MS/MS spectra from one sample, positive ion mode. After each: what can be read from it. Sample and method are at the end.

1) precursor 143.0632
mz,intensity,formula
55.055,9,C4H7+ (loss of C2H4N2S)
60.029,3,
62.049,3,
69.045,52,C3H5N2+ (loss of C3H6S)
75.027,17,C3H7S+ (loss of C3H4N2)
82.886,4,
83.086,9,C6H11+ (loss of N2S)
85.065,5,
93.037,5,
97.101,16,
113.937,5,
125.096,7,
143.063,100,precursor
Annotation?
C6H11N2S+; most likely C6H10N2S as [M+H]+. No structure assigned. This scan alone may not settle the call. Estimated probability 0.77. RT = 659 s.
Structure candidates for C6H10N2S [M+H]+, most likely first: 3-imidazol-1-ylpropane-1-thiol, SCCCn1ccnc1: 0.43; none of these: 0.57

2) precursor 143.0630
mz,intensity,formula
55.055,5,C4H7+ (loss of C2H4N2S)
69.045,54,C3H5N2+ (loss of C3H6S)
75.026,21,C3H7S+ (loss of C3H4N2)
83.086,10,C6H11+ (loss of N2S)
83.920,3,
84.927,4,
85.065,6,
90.026,4,
93.037,7,
97.101,7,
143.063,100,precursor
Annotation?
C6H11N2S+; most likely C6H10N2S as [M+H]+. No structure assigned. This scan alone may not settle the call. Estimated probability 0.82. RT = 682 s.
Structure candidates for C6H10N2S [M+H]+, most likely first: 3-imidazol-1-ylpropane-1-thiol, SCCCn1ccnc1: 0.21; 1-imidazol-1-ylpropane-2-thiol, CC(S)Cn1ccnc1: 0.03; none of these: 0.76

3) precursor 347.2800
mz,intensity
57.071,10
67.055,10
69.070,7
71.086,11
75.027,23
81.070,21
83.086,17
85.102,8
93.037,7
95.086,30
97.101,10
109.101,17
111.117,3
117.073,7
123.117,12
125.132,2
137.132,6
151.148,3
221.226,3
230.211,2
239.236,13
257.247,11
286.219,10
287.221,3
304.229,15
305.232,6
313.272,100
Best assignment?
Low-mass fragments fit 137.132 C10H17+, 123.117 C9H15+, 109.101 C8H13+, 97.101 C7H13+, 95.086 C7H11+, 85.102 C6H13+, 83.086 C6H11+, 81.070 C6H9+, 71.086 C5H11+, 69.070 C5H9+, 67.055 C5H7+, 57.071 C4H9+. Tentative formulas, best first: C19H39O5+ 0.29. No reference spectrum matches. RT = 679 s

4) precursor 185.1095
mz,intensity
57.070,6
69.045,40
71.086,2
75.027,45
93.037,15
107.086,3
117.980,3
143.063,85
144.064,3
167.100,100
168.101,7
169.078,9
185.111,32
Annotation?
Precursor loses H2O to 167.100, C3H6 to 143.063. Low-mass fragments fit 69.045 C3H5N2+, 57.070 C4H9+. Formula: undetermined. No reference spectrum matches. RT = 664 s

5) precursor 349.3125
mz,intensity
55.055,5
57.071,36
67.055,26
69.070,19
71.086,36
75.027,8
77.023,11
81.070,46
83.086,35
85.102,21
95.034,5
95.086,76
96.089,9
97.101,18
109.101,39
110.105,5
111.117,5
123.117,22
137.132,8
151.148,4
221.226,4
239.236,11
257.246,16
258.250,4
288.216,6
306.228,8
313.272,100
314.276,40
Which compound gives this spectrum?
Probably MG 16:0, C19H38O4, as [M+NH4]+. What was isolated is the M+1 isotope of that ion. Estimated probability 0.80. RT = 670 s

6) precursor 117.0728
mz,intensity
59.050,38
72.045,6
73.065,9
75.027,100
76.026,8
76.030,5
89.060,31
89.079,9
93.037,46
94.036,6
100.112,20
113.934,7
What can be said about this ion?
Precursor loses C3H6 to 75.027. Formula: undetermined. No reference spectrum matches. RT = 651 s

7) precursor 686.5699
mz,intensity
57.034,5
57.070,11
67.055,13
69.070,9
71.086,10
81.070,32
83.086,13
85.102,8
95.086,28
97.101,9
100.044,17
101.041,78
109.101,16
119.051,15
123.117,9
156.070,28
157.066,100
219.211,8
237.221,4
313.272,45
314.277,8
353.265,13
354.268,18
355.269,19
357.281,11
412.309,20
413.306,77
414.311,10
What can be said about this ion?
Low-mass fragments fit 123.117 C9H15+, 109.101 C8H13+, 97.101 C7H13+, 95.086 C7H11+, 85.102 C6H13+, 83.086 C6H11+, 81.070 C6H9+, 71.086 C5H11+, 69.070 C5H9+, 67.055 C5H7+, 57.070 C4H9+. Formula: undetermined. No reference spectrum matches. RT = 674 s

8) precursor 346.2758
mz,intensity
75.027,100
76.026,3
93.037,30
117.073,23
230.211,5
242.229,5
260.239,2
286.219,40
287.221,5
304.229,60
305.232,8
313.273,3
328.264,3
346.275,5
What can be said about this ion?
Precursor loses C3H6 to 304.229. Tentative formulas, best first: C19H40NO2S+ 0.28. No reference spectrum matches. RT = 666 s

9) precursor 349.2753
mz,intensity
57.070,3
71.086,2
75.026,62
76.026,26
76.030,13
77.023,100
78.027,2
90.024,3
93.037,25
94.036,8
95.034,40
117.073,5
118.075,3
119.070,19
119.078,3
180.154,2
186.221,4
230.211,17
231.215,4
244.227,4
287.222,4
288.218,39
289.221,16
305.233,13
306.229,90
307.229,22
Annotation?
Low-mass fragments fit 119.070 C5H11O3+, 77.023 C2H5O3+. Formula: undetermined. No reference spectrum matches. RT = 654 s

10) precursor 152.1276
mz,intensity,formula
59.050,12,C3H7O+ (loss of C3H11NO2)
73.065,100,C4H9O+ (loss of C2H9NO2)
76.003,3,
79.000,2,
80.042,2,
88.005,16,
89.003,4,
89.060,55,C4H9O2+ (loss of C2H9NO)
97.010,6,
98.007,3,
115.964,13,
117.091,20,C6H13O2+ (loss of H2O + NH3)
117.960,3,
133.975,3,
135.101,40,C6H15O3+ (loss of NH3)
138.980,3,
Annotation?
Tentatively 2-(2-Ethoxyethoxy)ethanol, CCOCCOCCO (C6H14O3, [M+NH4]+). Estimated probability 0.65. RT = 665 s.
Structure candidates for C6H14O3 [M+NH4]+, most likely first: 2-(2-Ethoxyethoxy)ethanol, CCOCCOCCO: 0.65; none of these: 0.35

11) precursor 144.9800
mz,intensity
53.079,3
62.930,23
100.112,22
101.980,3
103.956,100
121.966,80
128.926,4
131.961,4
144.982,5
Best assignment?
Likely inorganic or metal-containing ion. Estimated probability 0.80. RT = 674 s

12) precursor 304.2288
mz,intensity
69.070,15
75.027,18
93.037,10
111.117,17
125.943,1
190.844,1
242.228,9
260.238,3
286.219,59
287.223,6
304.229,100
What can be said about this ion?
Precursor loses H2O to 286.219. Low-mass fragments fit 111.117 C8H15+, 69.070 C5H9+. Tentative formulas, best first: C16H34NO2S+ 0.41. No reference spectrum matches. RT = 680 s

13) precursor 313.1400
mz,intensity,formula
57.034,16,C3H5O+
57.070,100,C4H9+
71.086,42,C5H11+
72.082,19,
72.919,22,
74.038,17,
81.070,30,C6H9+
90.025,20,
93.987,21,
95.086,95,C7H11+
97.102,18,C7H13+
109.101,25,C8H13+
123.117,24,C9H15+ (loss of C3H11O7P)
137.974,22,
247.912,20,
Best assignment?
A weak lead: LPA 9:0, C12H25O7P, [M+H]+. Estimated probability 0.51. RT = 673 s

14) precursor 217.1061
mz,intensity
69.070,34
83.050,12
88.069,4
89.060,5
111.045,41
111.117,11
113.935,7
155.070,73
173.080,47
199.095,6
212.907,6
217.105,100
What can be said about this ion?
Tentative formulas, best first: C10H17O5+ 0.80. The first would be C10H16O5 as [M+H]+. If C10H17O5+: fragment formulas: 199.095 C10H15O4+, 173.080 C8H13O4+, 155.070 C8H11O3+, 111.117 C8H15+, 111.045 C6H7O2+, 89.060 C4H9O2+, 83.050 C5H7O+, 69.070 C5H9+. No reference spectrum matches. RT = 659 s

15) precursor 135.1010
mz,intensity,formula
59.050,3,
73.065,100,C4H9O+ from *CCOCC
74.069,3,
89.060,22,C4H9O2+ (loss of C2H6O)
What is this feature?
Likely 2-(2-Ethoxyethoxy)ethanol, CCOCCOCCO (C6H14O3, [M+H]+). Likely class: Organooxygen compounds. Estimated probability 0.80. RT = 671 s.
Structure candidates for C6H14O3 [M+H]+, most likely first: 2-(2-Ethoxyethoxy)ethanol, CCOCCOCCO: 0.80; none of these: 0.20

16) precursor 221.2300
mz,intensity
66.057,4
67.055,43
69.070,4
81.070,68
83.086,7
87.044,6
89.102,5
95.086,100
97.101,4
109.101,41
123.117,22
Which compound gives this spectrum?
Formula: undetermined. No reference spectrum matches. RT = 675 s

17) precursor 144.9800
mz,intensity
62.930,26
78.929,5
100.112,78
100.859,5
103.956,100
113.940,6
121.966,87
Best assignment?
Likely inorganic or metal-containing ion. Estimated probability 0.80. RT = 652 s

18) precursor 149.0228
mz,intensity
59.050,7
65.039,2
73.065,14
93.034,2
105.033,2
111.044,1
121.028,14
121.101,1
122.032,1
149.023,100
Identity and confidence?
Ion formula C8H5O3+; adduct and structure open. RT = 651 s

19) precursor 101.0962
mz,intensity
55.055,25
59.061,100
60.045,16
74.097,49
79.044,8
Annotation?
Tentative composition C6H13O+. This scan alone may not settle the call. Some main peaks are unassigned, so the spectrum may be mixed. RT = 663 s

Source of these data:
The study covers: Bacteria, Fungi
Acquired on: Q Exactive Plus
This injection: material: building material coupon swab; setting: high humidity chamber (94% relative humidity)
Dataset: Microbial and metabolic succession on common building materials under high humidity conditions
